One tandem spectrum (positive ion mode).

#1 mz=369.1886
Strong (over 50%): m/z 123.0419 [C5H8NaO2+]	123.0805	197.0788 [C8H14NaO4+]	369.1832
Medium (10 to 50%): m/z 95.0860 [C7H11+]	97.0651 [C6H9O+]	121.1014	137.0571 [C6H10NaO2+]	139.0747	179.1049 [C9H16NaO2+]	181.0836 [C8H14NaO3+]	183.0627 [C7H12NaO4+]	197.1146 [C9H18NaO3+]	223.0937	237.1090	253.1403	295.1517 [C14H24NaO5+ (C3H6O2 lost)]	351.2138
Call: Likely formula C17H30O7 ([M+Na]+, ion C17H30NaO7+). A better scan would help confirm this. Estimated probability 0.78. Observed at 6.5 min.

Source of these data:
Source given for the study: environmental samples
Acquired on: Q Exactive
Method: positive mode
Dataset: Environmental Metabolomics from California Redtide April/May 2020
